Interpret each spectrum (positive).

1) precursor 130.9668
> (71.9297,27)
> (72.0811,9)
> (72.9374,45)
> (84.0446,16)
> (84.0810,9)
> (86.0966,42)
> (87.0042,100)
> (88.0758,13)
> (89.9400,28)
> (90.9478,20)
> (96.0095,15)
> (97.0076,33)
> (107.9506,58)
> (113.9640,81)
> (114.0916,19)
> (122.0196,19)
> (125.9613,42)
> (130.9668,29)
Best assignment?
Reads as iron adduct ion (FeC2H5NO2+). Confidence 0.97. Observed at 5 s.

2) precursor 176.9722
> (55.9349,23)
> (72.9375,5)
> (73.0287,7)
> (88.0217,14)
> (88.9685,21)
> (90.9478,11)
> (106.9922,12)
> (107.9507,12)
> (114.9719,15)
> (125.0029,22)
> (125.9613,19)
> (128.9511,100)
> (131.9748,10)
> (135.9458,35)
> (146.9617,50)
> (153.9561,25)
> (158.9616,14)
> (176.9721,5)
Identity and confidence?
Reads as inorganic or metal-containing ion. Confidence 0.80. Observed at 5 s.

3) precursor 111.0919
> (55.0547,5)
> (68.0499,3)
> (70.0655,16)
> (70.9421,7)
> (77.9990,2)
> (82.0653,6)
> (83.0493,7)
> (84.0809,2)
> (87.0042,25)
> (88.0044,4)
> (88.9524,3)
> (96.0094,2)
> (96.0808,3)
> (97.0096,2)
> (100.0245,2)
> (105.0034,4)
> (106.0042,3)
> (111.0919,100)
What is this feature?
Best ion formula, uncertain: C6H11N2+. The call may need more than this one scan. Observed at 5 s.

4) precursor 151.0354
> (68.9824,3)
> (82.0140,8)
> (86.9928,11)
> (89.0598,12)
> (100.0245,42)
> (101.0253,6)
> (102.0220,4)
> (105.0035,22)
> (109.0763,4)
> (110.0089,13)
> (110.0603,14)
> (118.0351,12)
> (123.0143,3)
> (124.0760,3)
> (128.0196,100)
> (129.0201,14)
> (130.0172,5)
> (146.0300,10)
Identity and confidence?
Reads as magnesium adduct ion (MgC5H7N2O2+). Confidence 0.79. Observed at 5 s.

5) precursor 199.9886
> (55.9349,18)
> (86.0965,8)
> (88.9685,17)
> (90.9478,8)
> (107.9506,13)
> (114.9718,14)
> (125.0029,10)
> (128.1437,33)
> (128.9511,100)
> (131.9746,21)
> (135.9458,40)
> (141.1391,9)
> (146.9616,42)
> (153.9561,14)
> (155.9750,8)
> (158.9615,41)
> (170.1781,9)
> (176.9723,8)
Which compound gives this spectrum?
Reads as inorganic or metal-containing ion. Confidence 0.80. Observed at 6 s.

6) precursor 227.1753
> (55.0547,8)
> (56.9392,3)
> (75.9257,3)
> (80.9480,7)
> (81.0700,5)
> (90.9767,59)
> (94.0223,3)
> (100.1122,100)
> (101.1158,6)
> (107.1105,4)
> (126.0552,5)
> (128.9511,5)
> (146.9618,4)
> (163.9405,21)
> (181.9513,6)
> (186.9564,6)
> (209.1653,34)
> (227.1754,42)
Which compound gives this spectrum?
Best ion formula, uncertain: C12H23N2O2+. Confidence 0.81. Observed at 6 s.
Ranked candidates for C12H22N2O2 [M+H]+: 1,8-diazacyclotetradecane-2,7-dione, O=C1CCCCC(=O)NCCCCCCN1 (0.24); other (0.76)
Peaks: 227.1754 C12H23N2O2+ precursor; 209.1653 C12H21N2O+ (H2O lost); 126.0552 C6H8NO2+; 100.1122 C6H14N+; 81.0700 C6H9+; 55.0547 C4H7+

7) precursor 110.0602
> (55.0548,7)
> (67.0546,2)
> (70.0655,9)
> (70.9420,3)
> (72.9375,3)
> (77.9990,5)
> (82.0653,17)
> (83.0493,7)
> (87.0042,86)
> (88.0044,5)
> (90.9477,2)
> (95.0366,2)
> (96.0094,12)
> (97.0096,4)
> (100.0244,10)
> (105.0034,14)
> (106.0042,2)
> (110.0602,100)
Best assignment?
Best ion formula, uncertain: C6H8NO+. A better scan would help confirm this. Observed at 8 s.

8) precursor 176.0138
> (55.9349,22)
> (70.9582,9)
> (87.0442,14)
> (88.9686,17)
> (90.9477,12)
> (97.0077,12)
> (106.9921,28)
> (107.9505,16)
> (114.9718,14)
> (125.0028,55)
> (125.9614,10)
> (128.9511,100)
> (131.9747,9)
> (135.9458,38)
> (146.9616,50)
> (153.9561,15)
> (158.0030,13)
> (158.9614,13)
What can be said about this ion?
Reads as inorganic or metal-containing ion. Confidence 0.80. Observed at 8 s.

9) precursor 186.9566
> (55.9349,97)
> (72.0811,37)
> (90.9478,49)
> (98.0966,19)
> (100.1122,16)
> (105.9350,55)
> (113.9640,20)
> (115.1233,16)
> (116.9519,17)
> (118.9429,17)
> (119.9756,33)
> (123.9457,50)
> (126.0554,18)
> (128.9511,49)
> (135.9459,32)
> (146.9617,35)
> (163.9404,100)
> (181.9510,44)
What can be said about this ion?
Reads as inorganic or metal-containing ion. Confidence 0.80. Observed at 9 s.

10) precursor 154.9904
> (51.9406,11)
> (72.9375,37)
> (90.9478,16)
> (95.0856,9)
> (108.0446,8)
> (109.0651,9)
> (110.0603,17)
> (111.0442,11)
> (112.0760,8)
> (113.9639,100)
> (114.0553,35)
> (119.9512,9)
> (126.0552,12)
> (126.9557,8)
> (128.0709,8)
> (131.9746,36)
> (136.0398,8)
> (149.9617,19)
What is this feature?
Reads as iron adduct ion (FeC4H7N2O+). Confidence 0.97. Observed at 11 s.

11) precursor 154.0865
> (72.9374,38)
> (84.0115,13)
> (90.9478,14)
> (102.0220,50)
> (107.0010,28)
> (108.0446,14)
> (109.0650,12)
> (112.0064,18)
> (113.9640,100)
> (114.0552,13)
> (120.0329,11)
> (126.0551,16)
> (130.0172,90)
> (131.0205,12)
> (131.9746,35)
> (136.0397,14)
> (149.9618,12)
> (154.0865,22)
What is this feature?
Best ion formula, uncertain: C8H12NO2+. A better scan would help confirm this. Some main peaks are unassigned, so the spectrum may be mixed. Observed at 11 s.

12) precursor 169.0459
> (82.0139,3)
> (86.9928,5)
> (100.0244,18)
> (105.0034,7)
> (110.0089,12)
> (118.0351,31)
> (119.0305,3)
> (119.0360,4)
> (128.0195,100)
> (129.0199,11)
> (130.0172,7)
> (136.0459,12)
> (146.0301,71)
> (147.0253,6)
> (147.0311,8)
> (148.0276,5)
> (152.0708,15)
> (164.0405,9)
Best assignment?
Reads as magnesium adduct ion (MgC5H9N2O3+). A better scan would help confirm this. Confidence 0.91. Observed at 12 s.

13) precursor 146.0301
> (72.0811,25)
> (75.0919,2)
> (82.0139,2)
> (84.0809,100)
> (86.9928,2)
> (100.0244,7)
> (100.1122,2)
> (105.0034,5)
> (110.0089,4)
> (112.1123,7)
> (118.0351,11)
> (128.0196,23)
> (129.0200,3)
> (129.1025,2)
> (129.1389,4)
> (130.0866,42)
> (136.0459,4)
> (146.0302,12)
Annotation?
Reads as magnesium adduct ion (MgC3H8NO4+). Confidence 0.67. Observed at 12 s.

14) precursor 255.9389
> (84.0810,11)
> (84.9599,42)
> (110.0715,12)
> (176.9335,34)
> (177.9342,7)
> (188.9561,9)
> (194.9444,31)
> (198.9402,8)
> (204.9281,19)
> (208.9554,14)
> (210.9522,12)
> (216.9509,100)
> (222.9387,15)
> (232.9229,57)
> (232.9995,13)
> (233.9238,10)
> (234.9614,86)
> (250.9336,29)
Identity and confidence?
Reads as inorganic or metal-containing ion. Confidence 0.80. Observed at 12 s.

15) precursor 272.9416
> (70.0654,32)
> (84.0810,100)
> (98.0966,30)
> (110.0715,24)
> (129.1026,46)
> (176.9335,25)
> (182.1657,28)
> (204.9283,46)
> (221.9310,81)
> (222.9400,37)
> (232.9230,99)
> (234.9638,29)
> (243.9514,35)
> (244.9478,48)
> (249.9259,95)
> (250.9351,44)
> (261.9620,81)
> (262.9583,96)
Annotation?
Reads as inorganic or metal-containing ion. Confidence 0.80. Observed at 12 s.

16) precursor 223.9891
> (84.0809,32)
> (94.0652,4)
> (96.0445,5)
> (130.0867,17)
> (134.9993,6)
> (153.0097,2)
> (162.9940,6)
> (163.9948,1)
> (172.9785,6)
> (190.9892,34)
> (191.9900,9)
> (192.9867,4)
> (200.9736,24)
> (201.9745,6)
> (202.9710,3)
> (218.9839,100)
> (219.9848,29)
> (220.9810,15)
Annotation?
Reads as metal adduct ion. Confidence 0.58. Observed at 13 s.

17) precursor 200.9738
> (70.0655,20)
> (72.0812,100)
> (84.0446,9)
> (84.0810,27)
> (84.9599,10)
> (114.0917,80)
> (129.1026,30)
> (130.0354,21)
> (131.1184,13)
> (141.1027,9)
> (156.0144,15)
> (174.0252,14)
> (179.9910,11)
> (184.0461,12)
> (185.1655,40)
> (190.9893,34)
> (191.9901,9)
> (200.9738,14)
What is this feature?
No confident match or formula. Observed at 13 s.

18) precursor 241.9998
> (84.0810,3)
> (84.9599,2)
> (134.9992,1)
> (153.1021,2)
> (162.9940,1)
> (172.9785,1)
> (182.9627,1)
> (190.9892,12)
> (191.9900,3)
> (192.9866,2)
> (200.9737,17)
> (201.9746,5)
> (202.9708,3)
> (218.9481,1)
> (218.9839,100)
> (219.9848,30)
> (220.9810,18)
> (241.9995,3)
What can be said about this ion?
Reads as inorganic or metal-containing ion. Confidence 0.80. Observed at 14 s.

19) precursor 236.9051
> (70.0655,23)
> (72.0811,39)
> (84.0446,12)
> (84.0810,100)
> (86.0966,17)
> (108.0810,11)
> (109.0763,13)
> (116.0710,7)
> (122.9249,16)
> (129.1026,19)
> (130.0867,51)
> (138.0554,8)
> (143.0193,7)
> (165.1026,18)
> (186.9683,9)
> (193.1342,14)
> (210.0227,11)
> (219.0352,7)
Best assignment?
Unknown. Observed at 14 s.

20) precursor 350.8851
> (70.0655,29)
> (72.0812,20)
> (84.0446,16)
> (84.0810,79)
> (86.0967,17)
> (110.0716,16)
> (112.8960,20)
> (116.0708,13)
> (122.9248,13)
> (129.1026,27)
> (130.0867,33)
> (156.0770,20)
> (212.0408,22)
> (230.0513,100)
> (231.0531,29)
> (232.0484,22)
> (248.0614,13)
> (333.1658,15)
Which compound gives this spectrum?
Reads as inorganic or metal-containing ion. A better scan would help confirm this. Confidence 0.78. Observed at 14 s.

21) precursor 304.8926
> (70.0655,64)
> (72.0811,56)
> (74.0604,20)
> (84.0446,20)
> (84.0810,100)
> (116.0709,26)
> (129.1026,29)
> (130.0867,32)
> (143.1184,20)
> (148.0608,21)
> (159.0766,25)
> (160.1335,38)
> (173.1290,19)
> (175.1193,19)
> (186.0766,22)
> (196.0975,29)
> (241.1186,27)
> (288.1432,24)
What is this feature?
Reads as inorganic or metal-containing ion. A better scan would help confirm this. Confidence 0.78. Observed at 15 s.

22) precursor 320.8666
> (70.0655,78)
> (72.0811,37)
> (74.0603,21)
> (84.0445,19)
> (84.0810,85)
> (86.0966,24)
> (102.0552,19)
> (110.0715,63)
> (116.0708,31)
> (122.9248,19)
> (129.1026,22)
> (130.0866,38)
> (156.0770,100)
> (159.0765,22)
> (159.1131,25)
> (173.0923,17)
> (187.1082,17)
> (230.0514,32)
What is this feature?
Reads as inorganic or metal-containing ion. A better scan would help confirm this. Confidence 0.72. Observed at 15 s.

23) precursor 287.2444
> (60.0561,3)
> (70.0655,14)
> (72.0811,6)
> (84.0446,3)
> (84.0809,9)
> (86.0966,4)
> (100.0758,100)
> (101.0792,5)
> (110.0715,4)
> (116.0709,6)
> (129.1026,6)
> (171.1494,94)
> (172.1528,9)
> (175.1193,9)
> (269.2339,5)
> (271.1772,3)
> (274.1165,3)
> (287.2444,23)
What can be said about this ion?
[M+H]+ of C14H30N4O2, probably N1,N12-Diacetylspermine, CC(=O)NCCCNCCCCNCCCNC(C)=O. Likely class: Carboximidic acids and derivatives. Confidence 0.71. Observed at 15 s.
Ranked candidates for C14H30N4O2 [M+H]+: N1,N12-Diacetylspermine, CC(=O)NCCCNCCCCNCCCNC(C)=O (0.71); other (0.29)
Peaks: 287.2444 C14H31N4O2+ precursor; 269.2339 C14H29N4O+ (H2O lost); 175.1193 C6H15N4O2+; 171.1494 C9H19N2O+ from *CCCCNCCCNC(C)=O; 129.1026 C6H13N2O+ from *CNCCCNC(C)=O; 116.0709 C5H10NO2+; 110.0715 C5H8N3+; 100.0758 C5H10NO+ from *CCCNC(C)=O; 86.0966 C5H12N+; 84.0809 C5H10N+; 72.0811 C4H10N+; 70.0655 C4H8N+

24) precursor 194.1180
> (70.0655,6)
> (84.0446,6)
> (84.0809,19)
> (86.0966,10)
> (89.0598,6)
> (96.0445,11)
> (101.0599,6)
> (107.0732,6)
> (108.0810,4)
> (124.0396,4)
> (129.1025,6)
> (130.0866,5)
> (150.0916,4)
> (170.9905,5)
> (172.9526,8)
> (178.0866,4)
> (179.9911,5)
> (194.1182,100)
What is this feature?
Likely formula C11H15NO2 ([M+H]+, ion C11H16NO2+). Confidence 0.74. Observed at 16 s.
Peaks: 194.1182 C11H16NO2+ precursor; 178.0866 C10H12NO2+ (CH4 lost); 150.0916 C9H12NO+ (C2H4O lost); 130.0866 C6H12NO2+ (C5H4 lost); 124.0396 C6H6NO2+ (C5H10 lost); 108.0810 C7H10N+ (C4H6O2 lost); 107.0732 C7H9N+•; 101.0599 C5H9O2+ (C6H7N lost); 96.0445 C5H6NO+ (C6H10O lost); 86.0966 C5H12N+; 84.0809 C5H10N+; 84.0446 C4H6NO+; 70.0655 C4H8N+

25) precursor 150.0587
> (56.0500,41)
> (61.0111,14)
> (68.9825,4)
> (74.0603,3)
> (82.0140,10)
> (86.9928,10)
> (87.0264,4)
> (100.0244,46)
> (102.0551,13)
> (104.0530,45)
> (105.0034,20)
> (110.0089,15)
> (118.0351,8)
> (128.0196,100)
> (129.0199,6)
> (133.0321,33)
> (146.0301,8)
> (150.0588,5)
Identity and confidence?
Ion formula C5H12NO2S+; adduct and structure open. Some main peaks are unassigned, so the spectrum may be mixed. Observed at 17 s.

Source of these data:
Species: Homo sapiens
Mass spectrometer: Q Exactive
Preparation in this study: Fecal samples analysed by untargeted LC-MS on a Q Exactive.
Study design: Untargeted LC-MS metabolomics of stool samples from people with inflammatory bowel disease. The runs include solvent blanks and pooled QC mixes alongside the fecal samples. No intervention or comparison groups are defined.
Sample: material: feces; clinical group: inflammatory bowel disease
Data set: IBD Stool Samples Metabolomics
